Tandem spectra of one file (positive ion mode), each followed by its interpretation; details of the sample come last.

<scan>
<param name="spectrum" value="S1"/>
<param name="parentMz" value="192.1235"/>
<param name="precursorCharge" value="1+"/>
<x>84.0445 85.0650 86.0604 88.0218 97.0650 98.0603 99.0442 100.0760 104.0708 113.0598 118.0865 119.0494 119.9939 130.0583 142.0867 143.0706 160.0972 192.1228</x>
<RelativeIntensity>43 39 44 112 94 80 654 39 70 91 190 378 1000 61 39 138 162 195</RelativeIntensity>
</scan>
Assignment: Ion formula C8H18NO4+; adduct and structure open. tR 60 s.

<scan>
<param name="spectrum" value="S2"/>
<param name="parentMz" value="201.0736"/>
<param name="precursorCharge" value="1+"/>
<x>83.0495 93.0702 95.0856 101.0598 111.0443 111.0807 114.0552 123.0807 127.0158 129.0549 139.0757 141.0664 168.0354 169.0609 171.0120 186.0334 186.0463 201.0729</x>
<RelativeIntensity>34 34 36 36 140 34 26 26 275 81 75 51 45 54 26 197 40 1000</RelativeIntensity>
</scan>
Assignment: Tentative composition C7H14NaO5+. A better scan would help confirm this. tR 66 s.

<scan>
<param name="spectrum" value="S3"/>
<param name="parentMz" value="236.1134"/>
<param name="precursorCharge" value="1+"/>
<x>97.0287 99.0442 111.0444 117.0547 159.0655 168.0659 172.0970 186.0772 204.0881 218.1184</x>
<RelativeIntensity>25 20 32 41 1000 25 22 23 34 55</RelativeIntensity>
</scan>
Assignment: Likely triacetin, CC(=O)OCC(COC(C)=O)OC(C)=O (C9H14O6, [M+NH4]+). tR 72 s.
Annotated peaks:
m/z 117.0547 C5H9O3+
m/z 159.0655 C7H11O4+ (loss of C2H7NO2)
Chance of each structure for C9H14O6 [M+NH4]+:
triacetin, CC(=O)OCC(COC(C)=O)OC(C)=O: 0.79
1,1-diacetyloxypropan-2-yl acetate, CC(=O)OC(C)C(OC(C)=O)OC(C)=O: 0.04
other: 0.17

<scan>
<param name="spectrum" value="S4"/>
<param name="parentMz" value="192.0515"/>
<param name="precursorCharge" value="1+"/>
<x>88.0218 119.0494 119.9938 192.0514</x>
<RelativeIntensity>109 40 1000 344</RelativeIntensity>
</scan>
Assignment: Likely formula C7H13NOS2 ([M+H]+, ion C7H14NOS2+). A better scan would help confirm this. tR 68 s.
Annotated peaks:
m/z 88.0218 C3H6NS+
m/z 119.9938 C3H6NS2+ (loss of C4H8O)
m/z 192.0514 C7H14NOS2+ (precursor)

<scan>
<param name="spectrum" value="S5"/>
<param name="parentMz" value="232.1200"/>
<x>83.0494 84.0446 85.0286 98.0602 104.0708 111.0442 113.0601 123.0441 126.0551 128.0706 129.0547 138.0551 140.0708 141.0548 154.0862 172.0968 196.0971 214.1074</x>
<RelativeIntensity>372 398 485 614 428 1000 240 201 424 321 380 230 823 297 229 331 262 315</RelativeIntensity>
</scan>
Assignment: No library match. No confident formula. Low-mass fragments fit 154.0862 C8H12NO2+, 141.0548 C7H9O3+, 140.0708 C7H10NO2+, 129.0547 C6H9O3+, 126.0551 C6H8NO2+, 113.0601 C6H9O2+, 111.0442 C6H7O2+, 104.0708 C4H10NO2+, 98.0602 C5H8NO+, 85.0286 C4H5O2+, 84.0446 C4H6NO+, 83.0494 C5H7O+. tR 65 s.

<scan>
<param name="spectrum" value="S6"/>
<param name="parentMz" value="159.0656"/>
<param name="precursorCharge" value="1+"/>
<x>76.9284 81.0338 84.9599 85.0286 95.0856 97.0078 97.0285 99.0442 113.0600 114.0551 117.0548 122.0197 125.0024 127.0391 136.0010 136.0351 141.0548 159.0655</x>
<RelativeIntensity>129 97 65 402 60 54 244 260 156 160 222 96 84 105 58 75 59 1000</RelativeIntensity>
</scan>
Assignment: Likely formula C7H10O4 ([M+H]+, ion C7H11O4+). tR 43 s.
Annotated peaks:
m/z 81.0338 C5H5O+ (loss of C2H6O3)
m/z 85.0286 C4H5O2+ (loss of C3H6O2)
m/z 97.0285 C5H5O2+ (loss of C2H6O2)
m/z 99.0442 C5H7O2+ (loss of C2H4O2)
m/z 113.0600 C6H9O2+ (loss of CH2O2)
m/z 117.0548 C5H9O3+ (loss of C2H2O)
m/z 127.0391 C6H7O3+ (loss of CH4O)
m/z 141.0548 C7H9O3+ (loss of H2O)
m/z 159.0655 C7H11O4+ (precursor)

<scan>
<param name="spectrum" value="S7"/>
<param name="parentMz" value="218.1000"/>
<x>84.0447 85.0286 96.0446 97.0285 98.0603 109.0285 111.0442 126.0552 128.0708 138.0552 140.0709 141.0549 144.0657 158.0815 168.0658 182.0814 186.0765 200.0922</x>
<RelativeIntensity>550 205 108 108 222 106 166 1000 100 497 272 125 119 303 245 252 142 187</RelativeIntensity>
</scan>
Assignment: Likely formula C9H15NO5 ([M+H]+, ion C9H16NO5+). tR 67 s.
Annotated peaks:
m/z 84.0447 C4H6NO+
m/z 85.0286 C4H5O2+
m/z 96.0446 C5H6NO+
m/z 97.0285 C5H5O2+
m/z 98.0603 C5H8NO+
m/z 109.0285 C6H5O2+
m/z 111.0442 C6H7O2+
m/z 126.0552 C6H8NO2+ (loss of C3H8O3)
m/z 128.0708 C6H10NO2+ (loss of C3H6O3)
m/z 138.0552 C7H8NO2+ (loss of C2H8O3)
m/z 140.0709 C7H10NO2+ (loss of C2H6O3)
m/z 141.0549 C7H9O3+ (loss of C2H7NO2)
m/z 144.0657 C6H10NO3+ (loss of C3H6O2)
m/z 158.0815 C7H12NO3+ (loss of C2H4O2)
m/z 168.0658 C8H10NO3+ (loss of CH6O2)
m/z 182.0814 C9H12NO3+ (loss of 2 H2O)
m/z 186.0765 C8H12NO4+ (loss of CH4O)
m/z 200.0922 C9H14NO4+ (loss of H2O)

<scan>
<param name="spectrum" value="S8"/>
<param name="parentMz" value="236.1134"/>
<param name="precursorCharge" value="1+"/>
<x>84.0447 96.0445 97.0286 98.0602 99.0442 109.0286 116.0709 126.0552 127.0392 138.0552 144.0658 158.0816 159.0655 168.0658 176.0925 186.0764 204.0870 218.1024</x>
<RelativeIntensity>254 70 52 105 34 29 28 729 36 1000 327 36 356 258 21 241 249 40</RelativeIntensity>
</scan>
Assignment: Likely Methyl 2-acetamido-2-deoxy-glucopyranoside, COC1OC(CO)C(O)C(O)C1NC(C)=O or a close isomer (C9H17NO6, [M+H]+). Class: Organooxygen compounds. tR 53 s.
Annotated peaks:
m/z 84.0447 C4H6NO+
m/z 96.0445 C5H6NO+
m/z 97.0286 C5H5O2+
m/z 98.0602 C5H8NO+
m/z 126.0552 C6H8NO2+
m/z 138.0552 C7H8NO2+ (loss of C2H10O4)
m/z 144.0658 C6H10NO3+ (loss of C3H8O3)
m/z 159.0655 C7H11O4+ (loss of C2H7NO2)
m/z 168.0658 C8H10NO3+ (loss of CH8O3)
m/z 186.0764 C8H12NO4+ (loss of CH6O2)
m/z 204.0870 C8H14NO5+ (loss of CH4O)

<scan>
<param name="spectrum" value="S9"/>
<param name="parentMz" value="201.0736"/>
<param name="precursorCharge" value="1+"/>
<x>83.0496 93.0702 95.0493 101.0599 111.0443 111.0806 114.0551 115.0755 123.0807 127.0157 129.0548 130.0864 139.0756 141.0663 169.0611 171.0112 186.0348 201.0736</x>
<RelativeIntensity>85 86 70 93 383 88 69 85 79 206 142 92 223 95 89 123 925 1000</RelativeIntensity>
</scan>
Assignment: Tentative composition C7H14NaO5+. tR 72 s.

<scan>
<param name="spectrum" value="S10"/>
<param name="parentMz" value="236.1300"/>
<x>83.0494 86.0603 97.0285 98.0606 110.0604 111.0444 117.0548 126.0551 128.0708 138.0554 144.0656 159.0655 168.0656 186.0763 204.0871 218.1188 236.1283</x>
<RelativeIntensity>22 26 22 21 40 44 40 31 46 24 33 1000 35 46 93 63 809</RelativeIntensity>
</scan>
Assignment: Tentative composition C13H18NO3+. tR 68 s.

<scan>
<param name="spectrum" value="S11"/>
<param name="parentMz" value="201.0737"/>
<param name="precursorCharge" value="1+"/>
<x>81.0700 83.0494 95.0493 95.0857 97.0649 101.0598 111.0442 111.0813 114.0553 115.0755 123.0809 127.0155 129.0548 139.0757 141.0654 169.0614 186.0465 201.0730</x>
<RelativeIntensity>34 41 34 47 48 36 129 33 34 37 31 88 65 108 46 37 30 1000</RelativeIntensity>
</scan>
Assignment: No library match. No confident formula. Low-mass fragments fit 169.0614 C7H9N2O3+, 141.0654 C6H9N2O2+, 129.0548 C6H9O3+, 115.0755 C6H11O2+, 101.0598 C5H9O2+. tR 59 s.

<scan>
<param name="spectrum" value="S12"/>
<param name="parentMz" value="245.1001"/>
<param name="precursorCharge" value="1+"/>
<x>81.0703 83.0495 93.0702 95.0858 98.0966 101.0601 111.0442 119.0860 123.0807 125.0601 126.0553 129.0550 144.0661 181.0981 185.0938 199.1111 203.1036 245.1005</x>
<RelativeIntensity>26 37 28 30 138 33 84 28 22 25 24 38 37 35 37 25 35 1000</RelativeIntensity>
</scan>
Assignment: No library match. No confident formula. Low-mass fragments fit 126.0553 C6H8NO2+, 119.0860 C9H11+, 101.0601 C5H9O2+, 98.0966 C6H12N+, 95.0858 C7H11+, 93.0702 C7H9+, 83.0495 C5H7O+, 81.0703 C6H9+. tR 72 s.

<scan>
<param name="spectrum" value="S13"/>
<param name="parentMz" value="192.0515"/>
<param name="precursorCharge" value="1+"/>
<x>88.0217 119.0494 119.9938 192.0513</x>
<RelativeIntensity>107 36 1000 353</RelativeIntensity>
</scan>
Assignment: Likely formula C7H13NOS2 ([M+H]+, ion C7H14NOS2+). A better scan would help confirm this. tR 74 s.
Annotated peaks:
m/z 88.0217 C3H6NS+
m/z 119.9938 C3H6NS2+ (loss of C4H8O)
m/z 192.0513 C7H14NOS2+ (precursor)

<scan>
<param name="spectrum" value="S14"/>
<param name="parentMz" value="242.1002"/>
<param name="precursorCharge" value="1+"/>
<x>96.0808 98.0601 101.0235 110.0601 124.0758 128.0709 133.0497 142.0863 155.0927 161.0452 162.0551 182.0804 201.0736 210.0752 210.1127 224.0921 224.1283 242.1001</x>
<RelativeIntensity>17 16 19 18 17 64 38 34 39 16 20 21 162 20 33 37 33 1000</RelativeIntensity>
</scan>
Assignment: Likely formula C9H17NO5 ([M+Na]+, ion C9H17NNaO5+). tR 65 s.
Annotated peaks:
m/z 96.0808 C6H10N+
m/z 98.0601 C5H8NO+
m/z 101.0235 C4H5O3+
m/z 110.0601 C6H8NO+
m/z 124.0758 C7H10NO+
m/z 128.0709 C6H10NO2+
m/z 133.0497 C5H9O4+
m/z 142.0863 C7H12NO2+
m/z 161.0452 C6H9O5+ (loss of C3H8NNa)
m/z 201.0736 C7H14NaO5+ (loss of C2H3N)
m/z 242.1001 C9H17NNaO5+ (precursor)

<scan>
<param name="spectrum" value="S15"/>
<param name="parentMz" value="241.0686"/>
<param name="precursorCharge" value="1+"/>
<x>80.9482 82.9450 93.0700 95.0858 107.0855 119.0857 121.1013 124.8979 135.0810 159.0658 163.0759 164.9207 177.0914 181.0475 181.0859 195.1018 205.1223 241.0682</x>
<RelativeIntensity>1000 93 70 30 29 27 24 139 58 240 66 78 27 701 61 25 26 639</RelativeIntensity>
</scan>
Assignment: Ion formula C9H14NaO6+; adduct and structure open. tR 36 s.

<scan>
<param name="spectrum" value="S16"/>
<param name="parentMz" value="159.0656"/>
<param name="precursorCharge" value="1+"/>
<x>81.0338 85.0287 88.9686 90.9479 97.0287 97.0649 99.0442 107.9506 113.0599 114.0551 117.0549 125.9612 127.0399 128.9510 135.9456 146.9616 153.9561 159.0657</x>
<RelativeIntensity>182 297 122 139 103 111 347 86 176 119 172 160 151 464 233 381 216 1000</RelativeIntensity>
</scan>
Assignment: Likely formula C7H10O4 ([M+H]+, ion C7H11O4+). tR 68 s.

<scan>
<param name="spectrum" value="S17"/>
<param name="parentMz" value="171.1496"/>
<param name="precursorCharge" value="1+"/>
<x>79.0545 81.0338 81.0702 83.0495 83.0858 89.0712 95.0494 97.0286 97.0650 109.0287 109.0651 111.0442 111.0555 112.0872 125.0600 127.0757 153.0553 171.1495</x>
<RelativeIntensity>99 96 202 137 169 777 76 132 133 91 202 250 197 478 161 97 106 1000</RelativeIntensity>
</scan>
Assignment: Tentative composition C9H19N2O+. tR 51 s.

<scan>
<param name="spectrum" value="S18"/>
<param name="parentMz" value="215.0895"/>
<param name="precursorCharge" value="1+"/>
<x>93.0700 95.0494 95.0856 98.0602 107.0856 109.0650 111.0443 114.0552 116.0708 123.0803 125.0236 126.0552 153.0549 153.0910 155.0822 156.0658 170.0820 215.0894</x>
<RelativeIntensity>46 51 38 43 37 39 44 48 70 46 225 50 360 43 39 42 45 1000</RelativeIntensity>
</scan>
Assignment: Tentative composition C8H16NaO5+. tR 67 s.

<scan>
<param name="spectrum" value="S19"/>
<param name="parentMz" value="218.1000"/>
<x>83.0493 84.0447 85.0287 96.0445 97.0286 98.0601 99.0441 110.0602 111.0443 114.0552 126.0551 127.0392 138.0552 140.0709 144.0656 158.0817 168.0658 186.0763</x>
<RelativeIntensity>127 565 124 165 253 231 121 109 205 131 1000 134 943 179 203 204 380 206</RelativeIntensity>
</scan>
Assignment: Likely formula C9H15NO5 ([M+H]+, ion C9H16NO5+). tR 74 s.
Annotated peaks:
m/z 83.0493 C5H7O+
m/z 84.0447 C4H6NO+
m/z 85.0287 C4H5O2+
m/z 96.0445 C5H6NO+
m/z 97.0286 C5H5O2+
m/z 98.0601 C5H8NO+
m/z 99.0441 C5H7O2+
m/z 110.0602 C6H8NO+
m/z 111.0443 C6H7O2+
m/z 114.0552 C5H8NO2+
m/z 126.0551 C6H8NO2+ (loss of C3H8O3)
m/z 127.0392 C6H7O3+ (loss of C3H9NO2)
m/z 138.0552 C7H8NO2+ (loss of C2H8O3)
m/z 140.0709 C7H10NO2+ (loss of C2H6O3)
m/z 144.0656 C6H10NO3+ (loss of C3H6O2)
m/z 158.0817 C7H12NO3+ (loss of C2H4O2)
m/z 168.0658 C8H10NO3+ (loss of CH6O2)
m/z 186.0763 C8H12NO4+ (loss of CH4O)

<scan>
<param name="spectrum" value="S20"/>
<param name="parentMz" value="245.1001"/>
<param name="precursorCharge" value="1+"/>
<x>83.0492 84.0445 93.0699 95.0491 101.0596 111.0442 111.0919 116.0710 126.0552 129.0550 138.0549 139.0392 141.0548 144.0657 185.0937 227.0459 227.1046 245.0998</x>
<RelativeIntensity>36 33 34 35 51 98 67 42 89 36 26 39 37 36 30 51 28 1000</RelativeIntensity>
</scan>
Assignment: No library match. No confident formula. Low-mass fragments fit 138.0549 C7H8NO2+, 126.0552 C6H8NO2+, 116.0710 C5H10NO2+, 111.0919 C6H11N2+, 101.0596 C5H9O2+, 95.0491 C6H7O+, 93.0699 C7H9+, 84.0445 C4H6NO+, 83.0492 C5H7O+. tR 55 s.

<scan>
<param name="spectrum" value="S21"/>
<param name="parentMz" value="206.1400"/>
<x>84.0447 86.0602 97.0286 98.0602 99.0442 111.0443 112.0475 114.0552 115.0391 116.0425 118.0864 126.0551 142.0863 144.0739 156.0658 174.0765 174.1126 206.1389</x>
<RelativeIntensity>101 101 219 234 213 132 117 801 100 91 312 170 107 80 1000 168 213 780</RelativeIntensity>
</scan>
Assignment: Ion formula C9H20NO4+; adduct and structure open. tR 61 s.

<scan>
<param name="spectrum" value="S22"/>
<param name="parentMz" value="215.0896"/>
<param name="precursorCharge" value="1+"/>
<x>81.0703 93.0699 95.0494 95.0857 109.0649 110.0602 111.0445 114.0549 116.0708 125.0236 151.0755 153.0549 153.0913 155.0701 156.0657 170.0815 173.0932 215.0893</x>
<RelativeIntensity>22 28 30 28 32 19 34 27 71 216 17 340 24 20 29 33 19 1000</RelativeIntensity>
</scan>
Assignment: Tentative composition C8H16NaO5+. tR 73 s.

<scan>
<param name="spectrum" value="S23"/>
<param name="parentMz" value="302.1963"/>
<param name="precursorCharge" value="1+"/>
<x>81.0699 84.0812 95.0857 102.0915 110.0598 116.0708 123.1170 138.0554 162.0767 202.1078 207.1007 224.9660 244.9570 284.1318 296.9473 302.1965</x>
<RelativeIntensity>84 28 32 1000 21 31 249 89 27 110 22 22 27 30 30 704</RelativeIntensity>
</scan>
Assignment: Tentatively CC1(C)CC(OC(=O)CCC(=O)O)CC(C)(C)N1CCO or a related isomer (C15H27NO5, [M+H]+). tR 45 s.
Annotated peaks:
m/z 81.0699 C6H9+
m/z 102.0915 C5H12NO+
m/z 123.1170 C9H15+
m/z 138.0554 C7H8NO2+
m/z 202.1078 C9H16NO4+
m/z 302.1965 C15H28NO5+ (precursor)
Chance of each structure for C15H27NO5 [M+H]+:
CC1(C)CC(OC(=O)CCC(=O)O)CC(C)(C)N1CCO: 0.37
CC1(C)CC(O)CC(C)(C)N1CCOC(=O)CCC(=O)O: 0.05
CCON1C(C)(C)CC(OC(=O)CCC(=O)O)CC1(C)C: 0.04
CC(O)N1C(C)(C)CC(OC(=O)CCC(=O)O)CC1(C)C: 0.03
other: 0.51

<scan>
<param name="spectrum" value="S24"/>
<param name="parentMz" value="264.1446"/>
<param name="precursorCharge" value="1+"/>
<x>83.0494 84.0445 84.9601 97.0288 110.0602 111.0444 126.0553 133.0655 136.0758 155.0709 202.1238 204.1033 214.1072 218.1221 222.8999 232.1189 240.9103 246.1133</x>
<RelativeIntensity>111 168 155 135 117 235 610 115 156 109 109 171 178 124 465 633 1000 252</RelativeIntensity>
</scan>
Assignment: Likely formula C11H21NO6 ([M+H]+, ion C11H22NO6+). A better scan would help confirm this. tR 47 s.
Annotated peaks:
m/z 83.0494 C5H7O+
m/z 84.0445 C4H6NO+
m/z 97.0288 C5H5O2+
m/z 110.0602 C6H8NO+
m/z 111.0444 C6H7O2+
m/z 126.0553 C6H8NO2+
m/z 133.0655 C9H9O+
m/z 136.0758 C8H10NO+
m/z 155.0709 C8H11O3+
m/z 214.1072 C10H16NO4+ (loss of CH6O2)
m/z 232.1189 C10H18NO5+ (loss of CH4O)

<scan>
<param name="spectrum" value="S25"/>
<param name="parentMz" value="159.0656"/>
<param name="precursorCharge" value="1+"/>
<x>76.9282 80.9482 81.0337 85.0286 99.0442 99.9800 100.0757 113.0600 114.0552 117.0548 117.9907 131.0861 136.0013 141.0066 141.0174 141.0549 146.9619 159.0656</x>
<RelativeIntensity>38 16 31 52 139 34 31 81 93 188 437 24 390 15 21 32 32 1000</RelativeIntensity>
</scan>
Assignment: Likely formula C7H10O4 ([M+H]+, ion C7H11O4+). tR 37 s.

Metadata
Source given for the study: environmental samples
Instrument: Q Exactive
Preparation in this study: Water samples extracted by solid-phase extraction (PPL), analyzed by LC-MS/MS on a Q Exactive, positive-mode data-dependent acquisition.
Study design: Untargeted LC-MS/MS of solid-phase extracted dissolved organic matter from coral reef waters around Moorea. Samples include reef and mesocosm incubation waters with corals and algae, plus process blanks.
Setting: coral reef, Moorea
Material: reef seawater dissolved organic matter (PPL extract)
Extract: solid-phase extraction (PPL)
Study: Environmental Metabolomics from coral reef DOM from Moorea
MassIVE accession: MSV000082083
